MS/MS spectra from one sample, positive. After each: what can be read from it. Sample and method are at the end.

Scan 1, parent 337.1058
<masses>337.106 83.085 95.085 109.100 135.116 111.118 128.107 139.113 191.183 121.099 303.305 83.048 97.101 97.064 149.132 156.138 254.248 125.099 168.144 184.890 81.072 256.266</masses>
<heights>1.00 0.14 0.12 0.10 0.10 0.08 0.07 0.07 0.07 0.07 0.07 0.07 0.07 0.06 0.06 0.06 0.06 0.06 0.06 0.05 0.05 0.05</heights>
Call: Tentative composition C18H18NaO5+. The call may need more than this one scan. Eluted at 9.1 min.

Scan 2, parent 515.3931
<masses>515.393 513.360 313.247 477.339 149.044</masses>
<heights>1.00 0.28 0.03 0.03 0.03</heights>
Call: Tentative composition C33H53O4+. What was isolated is the M+2 isotope of that ion. Eluted at 8.5 min.

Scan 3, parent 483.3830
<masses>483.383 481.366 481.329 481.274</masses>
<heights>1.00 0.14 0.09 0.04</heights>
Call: Tentative composition C30H52NaO3+. Eluted at 8.2 min.

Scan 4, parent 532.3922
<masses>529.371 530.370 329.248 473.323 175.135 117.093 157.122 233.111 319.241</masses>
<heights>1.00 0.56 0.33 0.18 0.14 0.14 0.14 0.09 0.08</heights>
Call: Precursor loses C3H9N to 473.323. Small ions: 117.093 C6H13O2+. Eluted at 7.9 min.

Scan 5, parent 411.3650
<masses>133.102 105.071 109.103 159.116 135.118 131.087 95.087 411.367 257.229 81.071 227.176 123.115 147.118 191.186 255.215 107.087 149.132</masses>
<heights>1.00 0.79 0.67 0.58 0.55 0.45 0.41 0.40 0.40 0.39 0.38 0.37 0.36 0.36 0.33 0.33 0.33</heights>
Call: Tentative composition C29H47O+. This scan alone may not settle the call. Eluted at 8.0 min.
Peak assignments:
- 81.071 C6H9+
- 95.087 C7H11+
- 105.071 C8H9+
- 107.087 C8H11+
- 109.103 C8H13+
- 123.115 C9H15+
- 131.087 C10H11+
- 133.102 C10H13+
- 135.118 C10H15+
- 147.118 C11H15+
- 149.132 C11H17+
- 159.116 C12H15+
- 257.229 C19H29+
- 411.367 C29H47O+ (precursor)

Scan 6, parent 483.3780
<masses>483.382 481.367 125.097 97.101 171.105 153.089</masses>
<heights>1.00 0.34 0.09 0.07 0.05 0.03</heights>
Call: Small ions: 97.101 C7H13+. Candidate ion formulas, none certain: C27H51N2O5+, score 0.15. Eluted at 8.6 min.

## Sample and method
Organism or sample type: Homo sapiens
Mass spectrometer: maXis
Run details: material: rectal swab; method: C18 RP-UHPLC, positive, Bruker maXis Impact; clinical group: pregnant; treatment: after probiotic supplement
Project: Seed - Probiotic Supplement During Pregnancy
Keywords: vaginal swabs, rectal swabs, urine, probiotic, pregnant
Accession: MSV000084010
